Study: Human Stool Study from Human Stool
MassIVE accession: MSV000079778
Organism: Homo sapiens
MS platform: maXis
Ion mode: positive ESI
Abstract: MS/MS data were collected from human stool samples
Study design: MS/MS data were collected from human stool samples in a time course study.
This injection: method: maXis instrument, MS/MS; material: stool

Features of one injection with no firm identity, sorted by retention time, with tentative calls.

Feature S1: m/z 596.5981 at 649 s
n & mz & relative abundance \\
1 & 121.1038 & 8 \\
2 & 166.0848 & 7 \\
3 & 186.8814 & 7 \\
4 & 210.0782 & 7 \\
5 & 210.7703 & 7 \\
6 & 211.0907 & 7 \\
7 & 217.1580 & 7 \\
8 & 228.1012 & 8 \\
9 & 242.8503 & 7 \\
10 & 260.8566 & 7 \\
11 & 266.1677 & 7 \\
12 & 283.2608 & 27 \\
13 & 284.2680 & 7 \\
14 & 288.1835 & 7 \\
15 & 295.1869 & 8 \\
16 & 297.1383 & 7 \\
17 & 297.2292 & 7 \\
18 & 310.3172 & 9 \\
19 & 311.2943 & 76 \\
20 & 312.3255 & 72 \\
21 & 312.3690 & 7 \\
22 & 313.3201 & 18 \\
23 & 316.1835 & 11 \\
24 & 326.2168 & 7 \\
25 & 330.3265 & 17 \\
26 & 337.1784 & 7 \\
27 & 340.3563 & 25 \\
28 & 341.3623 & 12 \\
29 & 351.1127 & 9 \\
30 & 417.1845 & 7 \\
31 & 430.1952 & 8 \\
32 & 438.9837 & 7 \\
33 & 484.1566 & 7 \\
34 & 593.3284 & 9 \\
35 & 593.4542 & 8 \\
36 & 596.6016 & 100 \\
Best ion formula, uncertain: C38H78NO3+. Confidence 0.58.
Peak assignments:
283.2608 C18H35O2+
311.2943 C20H39O2+
312.3255 C20H42NO+
340.3563 C22H46NO+
596.6016 C38H78NO3+ (precursor)

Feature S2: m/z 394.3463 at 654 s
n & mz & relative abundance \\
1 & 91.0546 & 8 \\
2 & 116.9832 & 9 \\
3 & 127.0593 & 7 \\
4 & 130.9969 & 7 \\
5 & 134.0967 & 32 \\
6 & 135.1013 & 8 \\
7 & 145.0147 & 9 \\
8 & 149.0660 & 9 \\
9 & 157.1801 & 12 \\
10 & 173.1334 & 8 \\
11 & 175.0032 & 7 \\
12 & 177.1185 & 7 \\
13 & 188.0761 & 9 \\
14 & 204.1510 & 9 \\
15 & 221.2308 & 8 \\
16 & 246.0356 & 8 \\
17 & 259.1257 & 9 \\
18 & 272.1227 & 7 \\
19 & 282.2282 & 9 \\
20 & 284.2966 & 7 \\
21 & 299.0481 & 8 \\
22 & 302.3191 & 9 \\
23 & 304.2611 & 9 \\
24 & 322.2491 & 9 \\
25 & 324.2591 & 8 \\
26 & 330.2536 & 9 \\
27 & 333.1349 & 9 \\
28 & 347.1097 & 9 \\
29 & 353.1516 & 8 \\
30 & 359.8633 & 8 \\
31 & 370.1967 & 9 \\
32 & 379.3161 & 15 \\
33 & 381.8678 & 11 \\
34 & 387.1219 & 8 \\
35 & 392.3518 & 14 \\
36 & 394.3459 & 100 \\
Best ion formula, uncertain: C28H44N+. This spectrum alone may not be enough to confirm it.

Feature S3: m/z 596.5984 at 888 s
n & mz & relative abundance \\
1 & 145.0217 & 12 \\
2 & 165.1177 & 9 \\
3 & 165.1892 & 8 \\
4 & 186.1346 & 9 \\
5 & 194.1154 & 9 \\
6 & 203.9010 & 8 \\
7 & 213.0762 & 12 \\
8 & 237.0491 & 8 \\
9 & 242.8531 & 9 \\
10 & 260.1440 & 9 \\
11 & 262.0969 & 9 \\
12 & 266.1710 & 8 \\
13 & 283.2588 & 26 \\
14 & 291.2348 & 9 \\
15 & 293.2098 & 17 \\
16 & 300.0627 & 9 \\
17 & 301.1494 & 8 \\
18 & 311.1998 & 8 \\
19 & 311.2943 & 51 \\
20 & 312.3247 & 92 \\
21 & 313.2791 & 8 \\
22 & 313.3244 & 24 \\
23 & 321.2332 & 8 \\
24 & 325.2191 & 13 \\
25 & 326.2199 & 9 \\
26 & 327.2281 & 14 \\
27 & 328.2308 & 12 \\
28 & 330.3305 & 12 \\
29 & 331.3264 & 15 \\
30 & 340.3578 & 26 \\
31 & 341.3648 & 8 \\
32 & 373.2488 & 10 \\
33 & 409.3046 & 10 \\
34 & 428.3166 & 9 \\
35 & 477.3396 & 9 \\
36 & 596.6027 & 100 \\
Best ion formula, uncertain: C38H78NO3+.

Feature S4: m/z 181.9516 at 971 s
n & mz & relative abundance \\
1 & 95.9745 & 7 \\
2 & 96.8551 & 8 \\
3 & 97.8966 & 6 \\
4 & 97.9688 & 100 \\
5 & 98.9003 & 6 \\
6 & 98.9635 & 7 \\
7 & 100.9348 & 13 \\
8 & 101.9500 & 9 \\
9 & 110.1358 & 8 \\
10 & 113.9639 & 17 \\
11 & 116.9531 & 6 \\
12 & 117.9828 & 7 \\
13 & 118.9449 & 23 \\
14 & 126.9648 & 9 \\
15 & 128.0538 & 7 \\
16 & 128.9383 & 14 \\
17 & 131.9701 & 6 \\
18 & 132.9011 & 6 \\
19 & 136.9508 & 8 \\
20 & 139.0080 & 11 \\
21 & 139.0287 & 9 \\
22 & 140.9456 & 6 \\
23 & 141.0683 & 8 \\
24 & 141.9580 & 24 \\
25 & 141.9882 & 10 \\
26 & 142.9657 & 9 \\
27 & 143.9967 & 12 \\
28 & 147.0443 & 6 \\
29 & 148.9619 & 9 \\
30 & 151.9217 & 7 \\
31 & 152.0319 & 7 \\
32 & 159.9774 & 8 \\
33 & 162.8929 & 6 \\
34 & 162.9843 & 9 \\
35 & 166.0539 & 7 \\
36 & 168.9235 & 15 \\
Reads as inorganic or metal-containing ion. This scan alone may not settle the call. Confidence 0.72.

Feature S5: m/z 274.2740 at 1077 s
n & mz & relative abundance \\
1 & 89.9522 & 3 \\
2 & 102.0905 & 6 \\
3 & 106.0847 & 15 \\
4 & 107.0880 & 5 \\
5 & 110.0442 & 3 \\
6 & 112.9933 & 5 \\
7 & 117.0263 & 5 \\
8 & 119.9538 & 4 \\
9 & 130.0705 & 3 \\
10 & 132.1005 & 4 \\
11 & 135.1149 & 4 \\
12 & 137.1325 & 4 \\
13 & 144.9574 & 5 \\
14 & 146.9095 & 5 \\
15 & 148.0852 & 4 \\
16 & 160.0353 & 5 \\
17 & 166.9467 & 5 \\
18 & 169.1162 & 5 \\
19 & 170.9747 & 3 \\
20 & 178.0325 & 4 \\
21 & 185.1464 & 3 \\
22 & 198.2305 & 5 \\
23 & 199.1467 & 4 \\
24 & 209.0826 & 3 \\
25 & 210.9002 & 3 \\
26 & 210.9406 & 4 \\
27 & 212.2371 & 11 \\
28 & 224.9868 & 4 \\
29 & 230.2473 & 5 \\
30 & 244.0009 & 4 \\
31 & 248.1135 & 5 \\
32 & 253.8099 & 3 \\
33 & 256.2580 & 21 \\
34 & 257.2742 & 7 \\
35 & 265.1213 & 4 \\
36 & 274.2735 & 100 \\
Best ion formula, uncertain: C16H36NO2+.

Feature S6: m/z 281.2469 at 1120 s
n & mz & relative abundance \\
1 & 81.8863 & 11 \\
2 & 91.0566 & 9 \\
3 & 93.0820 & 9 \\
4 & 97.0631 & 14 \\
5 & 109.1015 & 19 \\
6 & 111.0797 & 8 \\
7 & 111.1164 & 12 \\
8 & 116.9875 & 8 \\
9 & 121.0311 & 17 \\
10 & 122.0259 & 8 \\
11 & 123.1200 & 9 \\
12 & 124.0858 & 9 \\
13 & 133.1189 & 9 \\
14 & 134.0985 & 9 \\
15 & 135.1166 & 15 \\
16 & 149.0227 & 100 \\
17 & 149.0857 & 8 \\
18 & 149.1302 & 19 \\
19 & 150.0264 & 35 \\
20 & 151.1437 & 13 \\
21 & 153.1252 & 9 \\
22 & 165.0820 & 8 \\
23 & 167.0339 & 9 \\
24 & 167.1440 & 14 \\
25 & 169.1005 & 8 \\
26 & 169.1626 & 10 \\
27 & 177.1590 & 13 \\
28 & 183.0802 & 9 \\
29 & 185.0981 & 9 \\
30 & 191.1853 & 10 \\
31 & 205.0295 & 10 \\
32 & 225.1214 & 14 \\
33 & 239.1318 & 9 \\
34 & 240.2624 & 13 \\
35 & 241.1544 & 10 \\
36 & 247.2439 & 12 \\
Low-mass fragments fit 111.1164 C8H15+.

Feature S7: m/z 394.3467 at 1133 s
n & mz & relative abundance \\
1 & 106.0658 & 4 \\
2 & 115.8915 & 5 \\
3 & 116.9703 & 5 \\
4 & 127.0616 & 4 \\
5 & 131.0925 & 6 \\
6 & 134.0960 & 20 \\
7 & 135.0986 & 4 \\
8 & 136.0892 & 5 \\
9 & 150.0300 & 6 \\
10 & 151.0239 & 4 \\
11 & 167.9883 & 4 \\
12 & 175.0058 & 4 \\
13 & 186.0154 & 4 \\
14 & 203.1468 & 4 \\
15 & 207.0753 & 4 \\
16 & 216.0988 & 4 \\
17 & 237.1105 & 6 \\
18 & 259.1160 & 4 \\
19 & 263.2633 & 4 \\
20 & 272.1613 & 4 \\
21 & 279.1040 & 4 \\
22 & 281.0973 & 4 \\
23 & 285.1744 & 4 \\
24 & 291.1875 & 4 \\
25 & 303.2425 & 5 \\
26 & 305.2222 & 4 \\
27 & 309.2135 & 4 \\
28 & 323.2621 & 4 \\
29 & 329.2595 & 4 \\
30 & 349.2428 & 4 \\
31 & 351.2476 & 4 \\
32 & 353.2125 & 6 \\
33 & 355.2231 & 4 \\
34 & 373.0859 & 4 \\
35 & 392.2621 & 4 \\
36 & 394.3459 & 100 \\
Best ion formula, uncertain: C28H44N+. This scan alone may not settle the call.
